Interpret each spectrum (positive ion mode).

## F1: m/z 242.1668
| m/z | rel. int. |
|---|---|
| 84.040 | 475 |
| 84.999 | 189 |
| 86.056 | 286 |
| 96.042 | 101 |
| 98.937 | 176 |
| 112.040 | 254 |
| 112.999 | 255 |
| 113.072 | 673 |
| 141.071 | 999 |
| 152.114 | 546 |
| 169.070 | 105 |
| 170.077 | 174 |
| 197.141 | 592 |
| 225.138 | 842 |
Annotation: Unassigned. Observed at 0.6 min.

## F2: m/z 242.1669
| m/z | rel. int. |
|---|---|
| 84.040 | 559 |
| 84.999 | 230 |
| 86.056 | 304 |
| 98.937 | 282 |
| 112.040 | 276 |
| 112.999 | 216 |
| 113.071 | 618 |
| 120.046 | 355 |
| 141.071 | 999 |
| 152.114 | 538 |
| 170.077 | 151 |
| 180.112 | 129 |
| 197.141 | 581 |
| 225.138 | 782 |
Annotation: No confident match or formula. Observed at 0.6 min.

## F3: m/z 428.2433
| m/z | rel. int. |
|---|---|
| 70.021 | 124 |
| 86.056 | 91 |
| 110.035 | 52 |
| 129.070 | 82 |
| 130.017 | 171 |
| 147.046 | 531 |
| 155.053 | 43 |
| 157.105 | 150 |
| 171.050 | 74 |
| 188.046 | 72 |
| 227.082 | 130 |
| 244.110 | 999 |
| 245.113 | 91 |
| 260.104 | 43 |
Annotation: Small ions: 129.070 C10H9+, 110.035 C4H4N3O+. Observed at 0.8 min.

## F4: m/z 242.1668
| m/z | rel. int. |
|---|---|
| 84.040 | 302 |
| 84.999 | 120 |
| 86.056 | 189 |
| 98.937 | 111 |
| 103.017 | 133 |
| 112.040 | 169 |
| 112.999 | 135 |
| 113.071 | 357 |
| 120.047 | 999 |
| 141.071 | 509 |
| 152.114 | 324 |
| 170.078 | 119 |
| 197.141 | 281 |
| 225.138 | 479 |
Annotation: Not annotated. Observed at 0.5 min.

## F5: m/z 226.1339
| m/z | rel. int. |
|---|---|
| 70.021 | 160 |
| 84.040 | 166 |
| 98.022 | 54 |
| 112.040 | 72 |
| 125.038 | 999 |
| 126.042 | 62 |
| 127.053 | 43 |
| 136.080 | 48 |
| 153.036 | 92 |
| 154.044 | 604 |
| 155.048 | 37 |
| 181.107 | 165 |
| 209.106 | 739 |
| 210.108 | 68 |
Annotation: Best ion formula, uncertain: C14H16N3+. This scan alone may not settle the call. Observed at 0.4 min.

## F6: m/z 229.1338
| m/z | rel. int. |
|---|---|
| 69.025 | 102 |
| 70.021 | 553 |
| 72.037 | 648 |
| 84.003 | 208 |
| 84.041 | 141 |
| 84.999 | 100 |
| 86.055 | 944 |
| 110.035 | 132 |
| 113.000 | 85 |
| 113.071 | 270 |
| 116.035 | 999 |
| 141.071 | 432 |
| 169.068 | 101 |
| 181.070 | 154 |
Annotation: No annotation. Observed at 0.8 min.

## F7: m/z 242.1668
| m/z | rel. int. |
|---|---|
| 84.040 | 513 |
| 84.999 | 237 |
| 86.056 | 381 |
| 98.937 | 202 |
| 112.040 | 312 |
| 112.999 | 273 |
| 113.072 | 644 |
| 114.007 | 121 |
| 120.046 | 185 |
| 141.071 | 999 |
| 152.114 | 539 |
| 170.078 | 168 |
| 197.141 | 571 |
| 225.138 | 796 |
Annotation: Unassigned. Observed at 0.6 min.

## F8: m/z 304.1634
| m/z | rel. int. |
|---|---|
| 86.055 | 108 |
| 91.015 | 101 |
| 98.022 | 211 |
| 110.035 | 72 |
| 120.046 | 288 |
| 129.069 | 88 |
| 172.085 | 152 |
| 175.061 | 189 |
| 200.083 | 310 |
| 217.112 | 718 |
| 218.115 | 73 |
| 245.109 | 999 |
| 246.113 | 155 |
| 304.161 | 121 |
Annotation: Small ions: 129.069 C10H9+, 110.035 C4H4N3O+. Observed at 0.9 min.

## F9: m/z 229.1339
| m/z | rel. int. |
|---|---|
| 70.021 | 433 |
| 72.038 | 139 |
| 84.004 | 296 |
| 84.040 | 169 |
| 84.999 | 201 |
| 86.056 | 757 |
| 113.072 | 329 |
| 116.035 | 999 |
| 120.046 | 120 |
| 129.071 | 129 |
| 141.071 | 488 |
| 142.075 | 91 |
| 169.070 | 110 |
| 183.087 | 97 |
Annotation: Unknown. Observed at 0.8 min.

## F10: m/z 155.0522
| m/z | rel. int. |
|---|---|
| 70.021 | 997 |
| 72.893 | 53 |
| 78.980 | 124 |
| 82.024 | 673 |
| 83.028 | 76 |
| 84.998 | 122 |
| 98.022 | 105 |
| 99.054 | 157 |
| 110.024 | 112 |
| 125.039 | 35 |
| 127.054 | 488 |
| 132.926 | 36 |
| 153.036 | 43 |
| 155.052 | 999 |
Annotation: Unassigned. Observed at 0.4 min.

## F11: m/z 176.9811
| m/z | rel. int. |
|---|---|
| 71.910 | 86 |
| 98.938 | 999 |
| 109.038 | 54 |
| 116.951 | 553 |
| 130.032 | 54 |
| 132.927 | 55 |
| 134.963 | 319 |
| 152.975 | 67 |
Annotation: Reads as inorganic or metal-containing ion. (p = 0.80). Observed at 0.1 min.

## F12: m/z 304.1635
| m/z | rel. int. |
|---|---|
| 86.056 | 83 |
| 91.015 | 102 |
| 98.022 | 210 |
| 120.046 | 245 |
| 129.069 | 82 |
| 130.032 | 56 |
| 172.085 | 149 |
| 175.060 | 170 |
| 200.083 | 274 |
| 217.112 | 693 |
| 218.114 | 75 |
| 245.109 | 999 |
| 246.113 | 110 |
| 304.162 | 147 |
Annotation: Reads as magnesium adduct ion (MgC14H29O3Cl+). This scan alone may not settle the call. (p = 0.82). Observed at 0.8 min.

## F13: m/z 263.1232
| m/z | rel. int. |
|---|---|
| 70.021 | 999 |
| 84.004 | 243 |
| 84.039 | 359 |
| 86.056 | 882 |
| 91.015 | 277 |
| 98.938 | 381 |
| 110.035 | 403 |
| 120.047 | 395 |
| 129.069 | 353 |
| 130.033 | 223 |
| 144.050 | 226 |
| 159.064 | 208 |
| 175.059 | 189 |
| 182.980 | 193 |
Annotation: Small ions: 110.035 C4H4N3O+. Observed at 0.9 min.

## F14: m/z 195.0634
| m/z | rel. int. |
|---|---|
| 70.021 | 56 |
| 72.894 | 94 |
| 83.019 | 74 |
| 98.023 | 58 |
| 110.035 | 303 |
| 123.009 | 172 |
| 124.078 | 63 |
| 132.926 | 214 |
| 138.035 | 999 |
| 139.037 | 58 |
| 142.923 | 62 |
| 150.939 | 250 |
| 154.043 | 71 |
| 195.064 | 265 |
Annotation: Small ions: 110.035 C4H4N3O+. Observed at 0.0 min.

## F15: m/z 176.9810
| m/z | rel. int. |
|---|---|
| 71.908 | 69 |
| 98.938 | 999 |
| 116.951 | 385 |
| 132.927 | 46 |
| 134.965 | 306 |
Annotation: Reads as inorganic or metal-containing ion. (p = 0.80). Observed at 0.1 min.

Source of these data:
Organism or sample type: Paenibacillus
Acquired on: impact HD
Medium: BHI
Material: bacterial culture extract
Time: 96 h
Data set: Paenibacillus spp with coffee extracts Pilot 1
Keywords: Paenibacillus, Coffee
